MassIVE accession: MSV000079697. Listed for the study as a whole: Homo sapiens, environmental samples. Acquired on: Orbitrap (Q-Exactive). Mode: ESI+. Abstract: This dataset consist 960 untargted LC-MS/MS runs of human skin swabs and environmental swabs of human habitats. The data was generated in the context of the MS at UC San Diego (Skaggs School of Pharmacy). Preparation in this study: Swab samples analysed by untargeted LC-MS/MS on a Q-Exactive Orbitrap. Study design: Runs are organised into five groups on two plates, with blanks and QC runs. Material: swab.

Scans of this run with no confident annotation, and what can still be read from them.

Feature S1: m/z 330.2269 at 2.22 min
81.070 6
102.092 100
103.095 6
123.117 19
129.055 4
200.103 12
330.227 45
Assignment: Ion C17H32NO5+, likely [M+H]+ of C17H31NO5; structure open. (p = 0.89).
Candidates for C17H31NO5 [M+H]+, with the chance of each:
  0.20 CCOC(=O)CCC(=O)OC1CC(C)(C)N(CCO)C(C)(C)C1 (in silico)
  0.03 CCOC(=O)CCC(=O)OC(C)N1C(C)(C)CC(O)CC1(C)C
  0.77 something else

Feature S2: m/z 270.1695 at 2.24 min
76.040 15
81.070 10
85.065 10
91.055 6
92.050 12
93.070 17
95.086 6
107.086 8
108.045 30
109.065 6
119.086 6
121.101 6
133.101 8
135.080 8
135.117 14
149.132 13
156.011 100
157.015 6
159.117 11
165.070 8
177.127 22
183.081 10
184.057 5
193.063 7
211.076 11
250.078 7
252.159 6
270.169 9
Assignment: Ion formula C14H24NO4+; adduct and structure open. This scan alone may not settle the call. (p = 0.95)

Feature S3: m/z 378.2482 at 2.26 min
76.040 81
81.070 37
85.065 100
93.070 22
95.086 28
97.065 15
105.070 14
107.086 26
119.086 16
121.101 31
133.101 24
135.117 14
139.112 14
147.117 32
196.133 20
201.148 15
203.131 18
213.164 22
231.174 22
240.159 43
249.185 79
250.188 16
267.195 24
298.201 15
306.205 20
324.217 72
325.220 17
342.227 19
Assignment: Precursor loses 2 H2O to 342.227, 3 H2O to 324.217. Assigned ions: 249.185 C16H25O2+, 85.065 C5H9O+, 76.040 C2H6NO2+. Ion C18H36NO7+, likely [M+H]+ of C18H35NO7; structure open. (p = 0.84)

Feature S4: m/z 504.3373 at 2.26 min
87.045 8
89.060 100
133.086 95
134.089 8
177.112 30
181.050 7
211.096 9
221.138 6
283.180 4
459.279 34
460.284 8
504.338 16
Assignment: Precursor loses C2H7N to 459.279. Fragments: 459.279 C20H43O11+, 211.096 C11H15O4+, 177.112 C8H17O4+, 133.086 C6H13O3+, 89.060 C4H9O2+, 87.045 C4H7O2+. Tentatively CCOCCOCCOCCOCCOCCOCCOCCOCCOCCOCCO (C22H46O11, [M+NH4]+). Class: Organooxygen compounds. (p = 0.63).
Candidates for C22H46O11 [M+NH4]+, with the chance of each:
  0.63 CCOCCOCCOCCOCCOCCOCCOCCOCCOCCOCCO
  0.03 OCCOCCOCCOCCOCCCCOCCOCCOCCOCCOCCO
  0.34 something else

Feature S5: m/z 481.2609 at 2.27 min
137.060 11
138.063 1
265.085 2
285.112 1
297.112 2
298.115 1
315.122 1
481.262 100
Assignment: Likely decaethylene glycol, OCCOCCOCCOCCOCCOCCOCCOCCOCCOCCO (C20H42O11, [M+Na]+). This ion alone may not settle the call. (p = 0.73)

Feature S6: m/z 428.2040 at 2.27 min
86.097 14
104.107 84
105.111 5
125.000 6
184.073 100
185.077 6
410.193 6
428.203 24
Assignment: Main product ions: 184.073 C5H15NO4P+, 104.107 C5H14NO+, 86.097 C5H12N+. Probably LPC 9:1;O2, C17H34NO9P, as [M+H]+. (p = 0.77)

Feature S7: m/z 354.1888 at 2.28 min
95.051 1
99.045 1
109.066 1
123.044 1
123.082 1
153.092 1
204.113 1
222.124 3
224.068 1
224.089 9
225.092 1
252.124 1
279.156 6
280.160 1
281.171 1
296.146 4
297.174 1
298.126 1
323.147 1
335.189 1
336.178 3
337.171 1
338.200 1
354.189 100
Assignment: Precursor loses H2O to 336.178, C4H8 to 298.126, C2H5NO2 to 279.156. Ion C16H29NNaO6+, likely [M+Na]+ of C16H29NO6; structure open. (p = 0.76)

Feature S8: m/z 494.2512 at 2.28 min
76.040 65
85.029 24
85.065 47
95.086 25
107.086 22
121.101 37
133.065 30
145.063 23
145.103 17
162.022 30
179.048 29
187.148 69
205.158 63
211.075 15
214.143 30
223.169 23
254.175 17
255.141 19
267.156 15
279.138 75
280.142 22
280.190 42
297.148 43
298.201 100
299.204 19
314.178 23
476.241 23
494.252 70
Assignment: Precursor loses H2O to 476.241. Fragments with one fitting formula: 107.086 C8H11+, 95.086 C7H11+, 85.065 C5H9O+, 85.029 C4H5O2+, 76.040 C2H6NO2+.

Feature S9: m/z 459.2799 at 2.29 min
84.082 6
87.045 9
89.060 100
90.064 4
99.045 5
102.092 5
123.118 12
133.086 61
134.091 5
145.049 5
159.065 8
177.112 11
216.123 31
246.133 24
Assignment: Likely decaethylene glycol, OCCOCCOCCOCCOCCOCCOCCOCCOCCOCCO (C20H42O11, [M+H]+). (p = 0.75).
Candidates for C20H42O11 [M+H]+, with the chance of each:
  0.75 decaethylene glycol, OCCOCCOCCOCCOCCOCCOCCOCCOCCOCCO
  0.25 something else

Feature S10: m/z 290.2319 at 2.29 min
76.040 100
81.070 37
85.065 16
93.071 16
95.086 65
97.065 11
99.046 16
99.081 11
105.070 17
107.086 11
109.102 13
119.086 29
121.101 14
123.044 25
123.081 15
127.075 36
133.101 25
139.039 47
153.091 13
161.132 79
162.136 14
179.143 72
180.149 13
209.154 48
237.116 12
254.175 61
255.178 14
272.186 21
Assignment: Ion C15H32NO4+, likely [M+H]+ of C15H31NO4; structure open. This scan alone may not settle the call. (p = 0.70)

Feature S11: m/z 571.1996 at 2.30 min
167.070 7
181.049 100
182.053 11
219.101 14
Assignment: Assigned ions: 219.101 C13H15O3+, 181.049 C9H9O4+, 167.070 C9H11O3+. Ion C26H35O14+, likely [M+H]+ of C26H34O14; structure open. (p = 0.88)

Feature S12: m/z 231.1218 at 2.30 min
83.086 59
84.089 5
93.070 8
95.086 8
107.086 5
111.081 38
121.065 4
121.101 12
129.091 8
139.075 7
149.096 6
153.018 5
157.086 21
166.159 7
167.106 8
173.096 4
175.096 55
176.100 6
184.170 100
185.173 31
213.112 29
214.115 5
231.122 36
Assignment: Precursor loses H2O to 213.112. Ion C11H19O5+, likely [M+H]+ of C11H18O5; structure open. (p = 0.81).
Candidates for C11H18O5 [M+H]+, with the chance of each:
  0.23 8-(oxiran-2-ylmethoxy)-8-oxooctanoic acid, O=C(O)CCCCCCC(=O)OCC1CO1
  0.77 something else

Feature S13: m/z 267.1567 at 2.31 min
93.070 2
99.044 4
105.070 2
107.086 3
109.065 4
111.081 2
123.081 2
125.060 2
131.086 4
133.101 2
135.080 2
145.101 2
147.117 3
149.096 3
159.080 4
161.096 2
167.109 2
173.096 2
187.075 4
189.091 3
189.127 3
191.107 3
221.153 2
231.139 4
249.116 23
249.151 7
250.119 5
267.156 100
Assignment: Best ion formula, uncertain: C13H24NaO4+. This spectrum alone may not be enough to confirm it.

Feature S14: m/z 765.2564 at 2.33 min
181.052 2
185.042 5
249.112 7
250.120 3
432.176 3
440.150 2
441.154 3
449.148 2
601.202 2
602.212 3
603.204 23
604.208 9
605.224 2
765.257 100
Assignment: Precursor loses C6H10O5 to 603.204. [M+Na]+ of C34H46O18; probably Eleutheroside E, COc1cc(C2OCC3C(c4cc(OC)c(OC5OC(CO)C(O)C(O)C5O)c(OC)c4)OCC23)cc(OC)c1OC1OC(CO)C(O)C(O)C1O or a near isomer. (p = 0.78).
Candidates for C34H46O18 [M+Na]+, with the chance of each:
  0.78 Eleutheroside E, COc1cc(C2OCC3C(c4cc(OC)c(OC5OC(CO)C(O)C(O)C5O)c(OC)c4)OCC23)cc(OC)c1OC1OC(CO)C(O)C(O)C1O
  0.22 something else

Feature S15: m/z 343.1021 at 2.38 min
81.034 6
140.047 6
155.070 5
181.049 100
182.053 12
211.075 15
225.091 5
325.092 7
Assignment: Precursor loses C6H10O5 to 181.049. [M+H-H2O]+ of C15H20O10; a weak lead is COc1cc(C(=O)OCC2OC(O)C(O)C(O)C2O)cc(OC)c1O or something close to it. (p = 0.52).
Candidates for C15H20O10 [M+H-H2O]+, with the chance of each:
  0.38 COc1cc(C(=O)OCC2OC(O)C(O)C(O)C2O)cc(OC)c1O
  0.06 Benzoic acid + 1O, 2MeO, O-Hex, COc1cc(C(=O)OC2OC(CO)C(O)C(O)C2O)cc(OC)c1O
  0.56 something else

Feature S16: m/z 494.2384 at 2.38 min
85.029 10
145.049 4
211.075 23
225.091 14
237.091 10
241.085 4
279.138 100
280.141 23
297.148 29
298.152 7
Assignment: Ion C25H36NO9+, likely [M+NH4]+ of C25H32O9; structure open. Much of the strong signal is not assigned to this ion.

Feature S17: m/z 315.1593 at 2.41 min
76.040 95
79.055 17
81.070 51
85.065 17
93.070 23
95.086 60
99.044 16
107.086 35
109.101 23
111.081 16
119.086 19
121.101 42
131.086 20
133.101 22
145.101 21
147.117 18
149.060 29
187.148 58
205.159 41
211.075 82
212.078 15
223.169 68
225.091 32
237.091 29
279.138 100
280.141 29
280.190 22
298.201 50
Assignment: Precursor loses 2 H2O to 279.138. Best ion formula, uncertain: C19H23O4+. (p = 0.83)

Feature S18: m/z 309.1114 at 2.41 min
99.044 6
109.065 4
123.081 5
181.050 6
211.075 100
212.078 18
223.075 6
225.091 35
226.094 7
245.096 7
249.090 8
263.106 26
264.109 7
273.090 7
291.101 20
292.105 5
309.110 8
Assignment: Precursor loses H2O to 291.101, CH2O2 to 263.106. Fragment formulas: 225.091 C15H13O2+, 211.075 C14H11O2+. Best ion formula, uncertain: C19H17O4+. (p = 0.58).
Candidates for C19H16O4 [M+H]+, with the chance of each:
  0.07 O=C1C=Cc2ccc(O)c(c2)-c2cc(ccc2O)CCC(=O)C1 (in silico)
  0.04 O=C1C=CC(=O)Cc2ccc(O)c(c2)-c2cc(ccc2O)CC1 (in silico)
  0.89 something else

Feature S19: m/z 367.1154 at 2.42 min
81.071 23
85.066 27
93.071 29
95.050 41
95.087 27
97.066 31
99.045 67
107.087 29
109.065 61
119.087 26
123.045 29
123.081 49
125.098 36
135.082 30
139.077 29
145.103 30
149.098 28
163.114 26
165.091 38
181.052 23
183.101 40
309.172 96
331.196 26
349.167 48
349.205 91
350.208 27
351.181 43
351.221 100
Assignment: Fragments with one fitting formula: 165.091 C10H13O2+, 109.065 C7H9O+, 99.045 C5H7O2+, 95.050 C6H7O+.
